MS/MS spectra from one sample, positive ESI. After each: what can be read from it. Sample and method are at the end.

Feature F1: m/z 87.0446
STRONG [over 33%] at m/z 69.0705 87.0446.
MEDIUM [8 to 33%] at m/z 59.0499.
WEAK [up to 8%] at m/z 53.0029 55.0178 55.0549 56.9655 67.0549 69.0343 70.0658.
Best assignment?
Neutral losses: CO to 59.0499. Small ions: 59.0499 C3H7O+. RT = 1.0 min

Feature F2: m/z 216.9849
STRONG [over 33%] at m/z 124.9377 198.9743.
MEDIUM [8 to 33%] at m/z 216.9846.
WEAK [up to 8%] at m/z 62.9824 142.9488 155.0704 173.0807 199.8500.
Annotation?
Likely inorganic or metal-containing ion. RT = 0.8 min

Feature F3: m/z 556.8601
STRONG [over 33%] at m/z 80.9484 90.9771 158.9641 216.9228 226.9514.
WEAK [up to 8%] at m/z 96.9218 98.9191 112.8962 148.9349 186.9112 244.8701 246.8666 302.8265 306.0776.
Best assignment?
Likely inorganic or metal-containing ion. RT = 0.7 min

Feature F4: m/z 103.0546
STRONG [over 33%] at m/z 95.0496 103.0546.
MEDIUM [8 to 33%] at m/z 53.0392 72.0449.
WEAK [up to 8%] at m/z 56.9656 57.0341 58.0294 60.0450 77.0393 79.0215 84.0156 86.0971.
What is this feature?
Tentative composition C8H7+. RT = 1.1 min

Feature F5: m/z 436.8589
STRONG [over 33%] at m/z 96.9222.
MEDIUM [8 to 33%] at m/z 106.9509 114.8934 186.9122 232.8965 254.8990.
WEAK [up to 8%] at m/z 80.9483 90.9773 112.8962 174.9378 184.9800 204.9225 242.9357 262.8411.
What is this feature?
Likely inorganic or metal-containing ion. RT = 0.7 min

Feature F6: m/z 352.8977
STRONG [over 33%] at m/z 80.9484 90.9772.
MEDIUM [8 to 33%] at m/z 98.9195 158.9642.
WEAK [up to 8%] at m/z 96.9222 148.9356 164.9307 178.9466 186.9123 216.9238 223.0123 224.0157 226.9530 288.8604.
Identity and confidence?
Likely inorganic or metal-containing ion. RT = 0.7 min

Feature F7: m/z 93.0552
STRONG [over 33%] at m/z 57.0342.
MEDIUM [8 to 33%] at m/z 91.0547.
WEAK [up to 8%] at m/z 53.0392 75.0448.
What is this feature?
[M+H]+ of C3H8O3; a weak lead is Glycerol, OCC(O)CO or something close to it. RT = 0.8 min.
Assigned peaks: 75.0448: C3H7O2+ | 57.0342: C3H5O+
Candidates for C3H8O3 [M+H]+, with the chance of each: 0.49 Glycerol, OCC(O)CO | 0.51 other

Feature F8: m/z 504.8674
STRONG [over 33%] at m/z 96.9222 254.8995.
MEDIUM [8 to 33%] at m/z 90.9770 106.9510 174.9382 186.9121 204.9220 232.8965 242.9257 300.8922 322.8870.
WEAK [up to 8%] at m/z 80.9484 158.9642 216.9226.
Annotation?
Likely inorganic or metal-containing ion. RT = 0.7 min

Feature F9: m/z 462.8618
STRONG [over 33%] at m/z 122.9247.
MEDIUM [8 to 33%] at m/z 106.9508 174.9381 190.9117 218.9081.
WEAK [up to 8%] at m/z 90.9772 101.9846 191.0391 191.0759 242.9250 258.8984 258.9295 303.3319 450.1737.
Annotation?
Likely inorganic or metal-containing ion. RT = 0.7 min

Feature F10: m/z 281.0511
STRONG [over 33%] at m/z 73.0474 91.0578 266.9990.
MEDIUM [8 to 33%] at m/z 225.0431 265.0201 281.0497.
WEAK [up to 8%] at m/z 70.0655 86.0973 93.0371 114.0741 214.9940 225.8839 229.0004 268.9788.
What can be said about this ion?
Likely siloxane background ion. RT = 1.0 min

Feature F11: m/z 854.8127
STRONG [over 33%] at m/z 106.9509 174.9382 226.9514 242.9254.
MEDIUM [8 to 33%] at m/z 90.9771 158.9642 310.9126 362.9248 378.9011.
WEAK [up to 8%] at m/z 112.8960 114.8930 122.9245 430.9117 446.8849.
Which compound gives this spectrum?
Reads as salt cluster ion (C12H12O24Na12K+). RT = 0.7 min

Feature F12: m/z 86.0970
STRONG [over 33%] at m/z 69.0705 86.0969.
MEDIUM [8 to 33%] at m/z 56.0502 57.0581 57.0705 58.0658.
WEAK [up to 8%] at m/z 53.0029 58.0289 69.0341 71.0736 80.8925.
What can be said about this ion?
Neutral losses: NH3 to 69.0705, C2H4 to 58.0658. Small ions: 69.0705 C5H9+, 58.0658 C3H8N+, 57.0705 C4H9+, 56.0502 C3H6N+. RT = 0.9 min

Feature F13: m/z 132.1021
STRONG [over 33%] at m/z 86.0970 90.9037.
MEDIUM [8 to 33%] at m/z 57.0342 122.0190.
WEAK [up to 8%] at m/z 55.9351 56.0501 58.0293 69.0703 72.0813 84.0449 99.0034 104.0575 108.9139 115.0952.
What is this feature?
[M+H]+ of C6H13NO2; a weak lead is Leucine, CC(C)CC(N)C(=O)O or something close to it. RT = 1.0 min.
Assigned peaks: 86.0970: C5H12N+ | 69.0703: C5H9+ | 58.0293: C2H4NO+ | 57.0342: C3H5O+ | 56.0501: C3H6N+
Candidates for C6H13NO2 [M+H]+, with the chance of each: 0.68 Leucine, CC(C)CC(N)C(=O)O | 0.05 Isoleucine, CCC(C)C(N)C(=O)O | 0.27 other

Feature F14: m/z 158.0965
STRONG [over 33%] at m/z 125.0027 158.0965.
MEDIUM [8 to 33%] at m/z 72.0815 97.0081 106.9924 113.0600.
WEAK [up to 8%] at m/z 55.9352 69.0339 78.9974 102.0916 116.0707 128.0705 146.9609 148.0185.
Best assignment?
No annotation. RT = 1.1 min

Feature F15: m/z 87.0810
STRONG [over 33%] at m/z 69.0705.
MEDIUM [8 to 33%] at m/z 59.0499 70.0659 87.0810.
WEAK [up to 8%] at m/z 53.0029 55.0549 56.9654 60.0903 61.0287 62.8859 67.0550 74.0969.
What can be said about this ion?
Neutral losses: H2O to 69.0705, C2H4 to 59.0499. Small ions: 69.0705 C5H9+, 59.0499 C3H7O+. RT = 1.0 min

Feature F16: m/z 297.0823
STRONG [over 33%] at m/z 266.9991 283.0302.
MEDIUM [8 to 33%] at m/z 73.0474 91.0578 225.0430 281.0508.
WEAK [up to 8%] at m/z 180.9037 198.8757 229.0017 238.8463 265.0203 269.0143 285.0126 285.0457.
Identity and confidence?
Reads as iron adduct ion (FeC10H25O4S+). RT = 0.8 min

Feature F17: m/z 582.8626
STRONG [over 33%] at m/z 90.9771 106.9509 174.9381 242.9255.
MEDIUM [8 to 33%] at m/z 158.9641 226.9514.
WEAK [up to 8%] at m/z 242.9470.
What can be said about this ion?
Likely inorganic or metal-containing ion. RT = 0.6 min

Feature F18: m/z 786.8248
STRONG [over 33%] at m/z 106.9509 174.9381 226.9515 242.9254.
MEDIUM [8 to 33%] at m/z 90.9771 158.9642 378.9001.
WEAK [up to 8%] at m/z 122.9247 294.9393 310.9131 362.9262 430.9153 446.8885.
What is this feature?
Reads as salt cluster ion (C11H7O18F6Na9K+). RT = 0.6 min

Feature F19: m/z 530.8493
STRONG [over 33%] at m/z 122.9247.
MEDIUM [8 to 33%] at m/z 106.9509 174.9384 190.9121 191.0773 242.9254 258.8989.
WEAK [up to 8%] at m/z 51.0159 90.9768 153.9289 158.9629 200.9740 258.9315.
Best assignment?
Likely inorganic or metal-containing ion. RT = 0.7 min

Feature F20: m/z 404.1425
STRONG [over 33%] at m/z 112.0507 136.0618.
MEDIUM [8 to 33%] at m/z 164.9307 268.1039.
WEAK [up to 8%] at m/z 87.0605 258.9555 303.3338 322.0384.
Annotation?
Small ions: 136.0618 C5H6N5+, 112.0507 C4H6N3O+. Commonly read as 136.0618 (protonated adenine), though other structures fit. Tentative formulas, best first: C15H18N9O5+ 0.24. RT = 0.9 min

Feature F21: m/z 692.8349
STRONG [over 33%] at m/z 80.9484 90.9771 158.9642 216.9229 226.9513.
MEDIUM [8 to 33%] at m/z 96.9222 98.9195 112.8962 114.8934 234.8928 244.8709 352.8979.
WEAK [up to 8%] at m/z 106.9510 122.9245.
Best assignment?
Likely inorganic or metal-containing ion. RT = 0.7 min

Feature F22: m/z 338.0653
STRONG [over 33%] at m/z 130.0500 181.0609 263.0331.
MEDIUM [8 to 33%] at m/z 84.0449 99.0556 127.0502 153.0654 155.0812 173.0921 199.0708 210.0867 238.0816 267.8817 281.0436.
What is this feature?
Neutral losses: C2H5NO2 to 263.0331. Small ions: 173.0921 C7H13N2O3+, 130.0500 C5H8NO3+, 127.0502 C5H7N2O2+, 99.0556 C4H7N2O+, 84.0449 C4H6NO+. Commonly read as 84.0449 (glutamate or glutamine fragment), though other structures fit. Tentative formulas, best first: C10H16N3O8S+ 0.38. RT = 0.9 min

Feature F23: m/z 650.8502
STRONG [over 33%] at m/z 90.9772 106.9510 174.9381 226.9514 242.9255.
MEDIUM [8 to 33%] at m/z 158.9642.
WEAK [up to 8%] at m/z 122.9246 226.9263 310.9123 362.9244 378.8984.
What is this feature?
Likely inorganic or metal-containing ion. RT = 0.7 min

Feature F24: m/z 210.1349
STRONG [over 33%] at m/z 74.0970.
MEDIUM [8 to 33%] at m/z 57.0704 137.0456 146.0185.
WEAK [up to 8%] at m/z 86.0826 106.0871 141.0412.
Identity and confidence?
Small ions: 74.0970 C4H12N+, 57.0704 C4H9+. RT = 0.8 min

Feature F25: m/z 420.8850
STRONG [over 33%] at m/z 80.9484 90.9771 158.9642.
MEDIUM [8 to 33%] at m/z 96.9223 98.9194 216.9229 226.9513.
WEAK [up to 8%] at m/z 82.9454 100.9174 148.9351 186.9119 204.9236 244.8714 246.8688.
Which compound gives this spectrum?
Likely inorganic or metal-containing ion. RT = 0.7 min

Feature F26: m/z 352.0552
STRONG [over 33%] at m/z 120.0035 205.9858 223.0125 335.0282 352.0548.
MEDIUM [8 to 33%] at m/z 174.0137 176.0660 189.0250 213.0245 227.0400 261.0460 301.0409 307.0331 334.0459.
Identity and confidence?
Neutral losses: NH3 to 335.0282, H2O to 334.0459, C5H7NO3 to 223.0125. RT = 0.7 min

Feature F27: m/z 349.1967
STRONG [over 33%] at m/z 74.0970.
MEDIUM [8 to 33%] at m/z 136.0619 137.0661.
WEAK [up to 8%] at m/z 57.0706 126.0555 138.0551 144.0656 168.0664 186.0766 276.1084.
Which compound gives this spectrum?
Small ions: 138.0551 C7H8NO2+, 136.0619 C5H6N5+, 74.0970 C4H12N+, 57.0706 C4H9+. Tentative formulas, best first: C15H29N2O7+ 0.48. RT = 0.8 min

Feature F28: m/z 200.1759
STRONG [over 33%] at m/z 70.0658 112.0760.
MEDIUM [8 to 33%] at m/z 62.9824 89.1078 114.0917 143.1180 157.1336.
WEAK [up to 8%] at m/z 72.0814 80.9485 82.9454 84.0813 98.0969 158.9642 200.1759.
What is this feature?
Ion C10H22N3O+, likely [M+H]+ of C10H21N3O; structure open. RT = 0.7 min.
Assigned peaks: 200.1759: C10H22N3O+ precursor | 157.1336: C8H17N2O+ | 143.1180: C7H15N2O+ | 114.0917: C6H12NO+ | 112.0760: C6H10NO+ | 89.1078: C4H13N2+ | 84.0813: C5H10N+ | 72.0814: C4H10N+ | 70.0658: C4H8N+

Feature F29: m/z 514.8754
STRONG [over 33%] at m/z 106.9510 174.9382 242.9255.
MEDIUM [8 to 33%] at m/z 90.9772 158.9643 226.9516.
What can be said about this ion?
Likely inorganic or metal-containing ion. RT = 0.6 min

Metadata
Organism: Escherichia coli
Mass spectrometer: Q Exactive HF
Preparation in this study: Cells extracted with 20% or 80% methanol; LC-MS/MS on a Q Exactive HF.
Extract: 20% methanol
Genotype: wild type
Project: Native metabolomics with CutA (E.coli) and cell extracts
Keywords: Native metabolomics, CutA
Accession: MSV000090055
